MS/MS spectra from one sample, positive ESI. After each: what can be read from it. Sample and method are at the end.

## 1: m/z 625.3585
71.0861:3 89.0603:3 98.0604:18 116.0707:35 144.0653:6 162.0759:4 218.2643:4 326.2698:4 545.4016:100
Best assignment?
Low-mass fragments fit 116.0707 C5H10NO2+, 98.0604 C5H8NO+. Observed at 384 s.

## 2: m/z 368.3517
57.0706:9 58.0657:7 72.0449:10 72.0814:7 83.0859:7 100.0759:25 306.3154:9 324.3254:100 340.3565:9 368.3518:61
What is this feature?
Ion formula C23H46NO2+; adduct and structure open. Observed at 384 s.

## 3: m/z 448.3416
117.0574:11[C8H7N+•] 118.0648:5[C8H8N+] 132.0808:23[C9H10N+] 144.0443:68[C9H6NO+] 148.0756:19[C9H10NO+] 162.0548:23[C9H8NO2+] 176.0705:100[C10H10NO2+] 188.0704:39[C11H10NO2+] 356.2939:6 398.3034:11
Identity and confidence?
Ion formula probably C27H46NO4+. Observed at 384 s.

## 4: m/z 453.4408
57.0703:4[C4H9+] 72.0449:10[C3H6NO+] 86.0604:8[C4H8NO+] 226.2523:9 240.2317:71[C15H30NO+] 243.2795:5[C15H35N2+] 253.2634:100[C16H33N2+] 254.2474:95[C16H32NO+ (loss of C12H25NO)] 271.2740:14[C16H35N2O+ (loss of C12H22O)] 425.4456:24
What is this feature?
Ion C28H57N2O2+, likely [M+H]+ of C28H56N2O2; structure open. Likely class: Fatty Acyls. Observed at 387 s.

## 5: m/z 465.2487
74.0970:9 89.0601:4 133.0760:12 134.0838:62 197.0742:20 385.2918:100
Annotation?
Low-mass fragments fit 133.0760 C8H9N2+, 74.0970 C4H12N+. Observed at 392 s.

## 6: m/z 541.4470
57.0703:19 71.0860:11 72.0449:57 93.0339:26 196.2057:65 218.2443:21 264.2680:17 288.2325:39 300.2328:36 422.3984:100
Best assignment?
Low-mass fragments fit 93.0339 C6H5O+, 72.0449 C3H6NO+, 71.0860 C5H11+, 57.0703 C4H9+. Observed at 392 s.

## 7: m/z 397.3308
57.0705:34[C4H9+] 71.0861:43[C5H11+] 81.0704:55[C6H9+] 109.0650:36[C7H9O+] 127.0754:30[C7H11O2+] 155.0701:100[C8H11O3+] 173.0809:6[C8H13O4+]
Best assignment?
Ion C24H45O4+, likely [M+H]+ of C24H44O4; structure open. Observed at 394 s.
Chance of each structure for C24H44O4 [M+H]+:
- bis(2-ethylhexyl) cyclohexane-1,2-dicarboxylate, CCCCC(CC)COC(=O)C1CCCCC1C(=O)OCC(CC)CCCC (0.17)
- bis(6-methylheptyl) cyclohexane-1,2-dicarboxylate, CC(C)CCCCCOC(=O)C1CCCCC1C(=O)OCCCCCC(C)C (0.13)
- bis(2-ethylhexyl) 2-methyl-5-methylidenehexanedioate, C=C(CCC(C)C(=O)OCC(CC)CCCC)C(=O)OCC(CC)CCCC (0.03)
- other (0.67)

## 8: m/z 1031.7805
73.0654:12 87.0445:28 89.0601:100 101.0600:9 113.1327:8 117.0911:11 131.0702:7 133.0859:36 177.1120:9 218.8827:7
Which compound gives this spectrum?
Low-mass fragments fit 133.0859 C6H13O3+, 131.0702 C6H11O3+, 117.0911 C6H13O2+, 113.1327 C8H17+, 101.0600 C5H9O2+, 89.0601 C4H9O2+, 87.0445 C4H7O2+, 73.0654 C4H9O+. Observed at 396 s.

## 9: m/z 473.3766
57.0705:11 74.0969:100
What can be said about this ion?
Ranked ion formulas (unconfirmed): C26H53N2O3S+, score 0.28. Low-mass fragments fit 74.0969 C4H12N+. Observed at 396 s.

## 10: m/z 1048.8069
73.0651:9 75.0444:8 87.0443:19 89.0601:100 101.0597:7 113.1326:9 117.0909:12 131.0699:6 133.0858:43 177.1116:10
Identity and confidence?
Low-mass fragments fit 133.0858 C6H13O3+, 117.0909 C6H13O2+, 113.1326 C8H17+, 101.0597 C5H9O2+, 89.0601 C4H9O2+, 87.0443 C4H7O2+, 75.0444 C3H7O2+, 73.0651 C4H9O+. Observed at 397 s.

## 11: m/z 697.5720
57.0705:4[C4H9+] 69.0704:5[C5H9+] 83.0859:5[C6H11+] 97.1013:5[C7H13+] 98.0603:65[C5H8NO+] 116.0707:100[C5H10NO2+] 144.0654:29[C6H10NO3+] 162.0756:14[C6H12NO4+] 268.2629:17 384.3101:13
Annotation?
Tentatively CC(C)CCCCCCCCCCCC(O)CC(=O)NC(CCCC(=O)O)C(=O)OC(CCCCCCCCCCCC(C)C)CC(N)=O or a related isomer (C40H76N2O7, [M+H]+). Observed at 398 s.
Chance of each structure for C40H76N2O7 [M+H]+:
- CC(C)CCCCCCCCCCCC(O)CC(=O)NC(CCCC(=O)O)C(=O)OC(CCCCCCCCCCCC(C)C)CC(N)=O (0.18)
- CCCCCCCCCCCCCC(COC(=O)C(CCCC(=O)O)NC(=O)CC(CO)CCCCCCCCCCCCC)CC(N)=O (0.03)
- other (0.79)

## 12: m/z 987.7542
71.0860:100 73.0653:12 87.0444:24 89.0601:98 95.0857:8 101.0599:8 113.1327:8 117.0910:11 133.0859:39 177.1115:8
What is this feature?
Low-mass fragments fit 133.0859 C6H13O3+, 117.0910 C6H13O2+, 113.1327 C8H17+, 101.0599 C5H9O2+, 95.0857 C7H11+, 89.0601 C4H9O2+, 87.0444 C4H7O2+, 73.0653 C4H9O+, 71.0860 C5H11+. Observed at 399 s.

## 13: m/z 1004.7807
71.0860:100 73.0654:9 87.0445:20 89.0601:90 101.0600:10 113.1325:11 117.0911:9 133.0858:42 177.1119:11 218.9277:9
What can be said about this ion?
Low-mass fragments fit 133.0858 C6H13O3+, 117.0911 C6H13O2+, 113.1325 C8H17+, 101.0600 C5H9O2+, 89.0601 C4H9O2+, 87.0445 C4H7O2+, 71.0860 C5H11+. Observed at 399 s.

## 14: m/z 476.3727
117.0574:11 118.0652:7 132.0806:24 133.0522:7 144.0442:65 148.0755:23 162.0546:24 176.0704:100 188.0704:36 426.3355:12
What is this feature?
Low-mass fragments fit 144.0442 C9H6NO+, 132.0806 C9H10N+, 118.0652 C8H8N+. Observed at 399 s.

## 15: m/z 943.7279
71.0860:100[C5H11+] 73.0653:11[C4H9O+] 75.0447:6[C3H7O2+] 87.0444:20[C4H7O2+] 89.0601:89[C4H9O2+] 101.0599:8[C5H9O2+] 113.1326:8[C8H17+] 117.0911:8[C6H13O2+] 133.0858:30[C6H13O3+] 177.1120:7[C8H17O4+]
What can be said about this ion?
Ion formula probably C50H103O15+. Observed at 400 s.

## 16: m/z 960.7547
71.0860:100[C5H11+] 75.0444:8[C3H7O2+] 87.0445:16[C4H7O2+] 89.0601:86[C4H9O2+] 95.0858:7[C7H11+] 101.0600:7[C5H9O2+] 113.1325:10[C8H17+] 117.0912:8[C6H13O2+] 133.0858:33[C6H13O3+] 177.1118:10[C8H17O4+]
Which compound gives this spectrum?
Ion formula probably C50H106NO15+. Observed at 400 s.

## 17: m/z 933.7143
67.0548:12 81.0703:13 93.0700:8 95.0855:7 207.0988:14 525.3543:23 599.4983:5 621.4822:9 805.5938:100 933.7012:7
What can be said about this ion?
Low-mass fragments fit 95.0855 C7H11+, 93.0700 C7H9+, 81.0703 C6H9+, 67.0548 C5H7+. Observed at 400 s.

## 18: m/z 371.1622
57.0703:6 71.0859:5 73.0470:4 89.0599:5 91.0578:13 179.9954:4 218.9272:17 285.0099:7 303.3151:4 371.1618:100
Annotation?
Low-mass fragments fit 89.0599 C4H9O2+, 71.0859 C5H11+, 57.0703 C4H9+. Observed at 401 s.

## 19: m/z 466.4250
69.0704:6[C5H9+] 81.0701:4[C6H9+] 83.0860:4[C6H11+] 95.0857:5[C7H11+] 212.2370:11[C14H30N+] 236.2006:6[C15H26NO+] 254.2113:6[C15H28NO2+] 386.2949:13 448.4137:23 466.4246:100[C29H56NO3+ precursor]
What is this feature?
Ion formula probably C29H56NO3+. Observed at 401 s.

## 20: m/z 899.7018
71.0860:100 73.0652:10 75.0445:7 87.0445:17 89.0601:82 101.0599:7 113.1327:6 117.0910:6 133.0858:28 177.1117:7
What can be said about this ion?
Low-mass fragments fit 133.0858 C6H13O3+, 117.0910 C6H13O2+, 113.1327 C8H17+, 101.0599 C5H9O2+, 89.0601 C4H9O2+, 87.0445 C4H7O2+, 75.0445 C3H7O2+, 73.0652 C4H9O+, 71.0860 C5H11+. Observed at 402 s.

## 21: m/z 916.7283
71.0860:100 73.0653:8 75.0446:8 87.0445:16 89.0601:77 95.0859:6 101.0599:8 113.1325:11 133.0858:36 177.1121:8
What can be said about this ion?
Low-mass fragments fit 133.0858 C6H13O3+, 113.1325 C8H17+, 101.0599 C5H9O2+, 95.0859 C7H11+, 89.0601 C4H9O2+, 87.0445 C4H7O2+, 75.0446 C3H7O2+, 73.0653 C4H9O+, 71.0860 C5H11+. Observed at 402 s.

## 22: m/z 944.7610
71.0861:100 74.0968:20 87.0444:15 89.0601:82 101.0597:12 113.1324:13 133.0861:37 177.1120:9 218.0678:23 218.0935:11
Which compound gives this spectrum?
Low-mass fragments fit 133.0861 C6H13O3+, 113.1324 C8H17+, 101.0597 C5H9O2+, 89.0601 C4H9O2+, 87.0444 C4H7O2+, 74.0968 C4H12N+, 71.0861 C5H11+. Observed at 403 s.

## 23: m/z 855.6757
71.0860:100[C5H11+] 73.0653:8[C4H9O+] 75.0446:7[C3H7O2+] 87.0444:16[C4H7O2+] 89.0601:72 95.0860:7[C7H11+] 101.0598:8[C5H9O2+] 113.1327:8[C8H17+] 133.0858:29 177.1124:6
Identity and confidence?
Ion formula probably C46H95O13+. Observed at 404 s.

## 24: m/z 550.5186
57.0705:7[C4H9+] 69.0704:7[C5H9+] 71.0861:6[C5H11+] 81.0704:10[C6H9+] 95.0859:9[C7H11+] 264.2332:8[C17H30NO+] 268.2991:15 282.2429:13[C17H32NO2+] 532.5096:24[C35H66NO2+ (loss of H2O)] 550.5190:100[C35H68NO3+ precursor]
What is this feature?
Ion formula probably C35H68NO3+. Observed at 404 s.

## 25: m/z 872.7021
71.0861:100[C5H11+] 73.0653:8[C4H9O+] 74.0970:13 75.0446:8[C3H7O2+] 87.0444:14[C4H7O2+] 89.0601:78 101.0600:7[C5H9O2+] 113.1326:10[C8H17+] 133.0859:36 177.1119:9
What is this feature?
Ion C46H98NO13+, likely [M+NH4]+ of C46H94O13; structure open. Observed at 405 s.

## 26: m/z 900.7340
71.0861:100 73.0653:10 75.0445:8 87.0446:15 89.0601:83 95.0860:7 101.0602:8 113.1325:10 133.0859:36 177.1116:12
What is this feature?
Low-mass fragments fit 133.0859 C6H13O3+, 113.1325 C8H17+, 101.0602 C5H9O2+, 95.0860 C7H11+, 89.0601 C4H9O2+, 87.0446 C4H7O2+, 75.0445 C3H7O2+, 73.0653 C4H9O+, 71.0861 C5H11+. Observed at 405 s.

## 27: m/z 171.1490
55.0548:9[C4H7+ (loss of C5H12N2O)] 69.0703:5[C5H9+ (loss of C4H10N2O)] 72.0449:87[C3H6NO+ (loss of C6H13N)] 83.0860:20[C6H11+ (loss of C3H8N2O)] 89.0713:100[C3H9N2O+ (loss of C6H10)] 171.1491:88[C9H19N2O+ precursor]
What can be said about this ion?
Ion C9H19N2O+, likely [M+H]+ of C9H18N2O; structure open. Observed at 406 s.
Chance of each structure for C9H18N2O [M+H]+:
- 3-Cyclohexyl-1,1-dimethylurea, CN(C)C(=O)NC1CCCCC1 (0.28)
- other (0.72)

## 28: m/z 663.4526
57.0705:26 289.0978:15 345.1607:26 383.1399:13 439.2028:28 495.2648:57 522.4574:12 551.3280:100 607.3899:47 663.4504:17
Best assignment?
Likely Tris(2,4-di-tert-butylphenyl)phosphate, CC(C)(C)c1ccc(OP(=O)(Oc2ccc(C(C)(C)C)cc2C(C)(C)C)Oc2ccc(C(C)(C)C)cc2C(C)(C)C)c(C(C)(C)C)c1 (C42H63O4P, [M+H]+). Observed at 406 s.

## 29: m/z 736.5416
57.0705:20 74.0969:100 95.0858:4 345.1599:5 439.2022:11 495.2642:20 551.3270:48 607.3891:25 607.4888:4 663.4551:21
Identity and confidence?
Low-mass fragments fit 74.0969 C4H12N+, 57.0705 C4H9+. Observed at 407 s.

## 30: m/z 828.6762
71.0861:100[C5H11+] 73.0653:6[C4H9O+] 75.0446:8[C3H7O2+] 87.0444:12[C4H7O2+] 89.0601:75 95.0859:6[C7H11+] 101.0600:8[C5H9O2+] 113.1326:11[C8H17+] 133.0859:31 177.1122:9
Annotation?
Tentatively CCCCCCCCCCCCCCCCCCOCCOCCOCCOCCOCCOCCOCCOCCOCCOCCOCCOCCCC or a related isomer (C44H90O12, [M+NH4]+). Observed at 407 s.

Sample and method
Organism: Streptomyces sp.
MS platform: Q Exactive HF
Project: Tuebingen Natural Product discover Class
MassIVE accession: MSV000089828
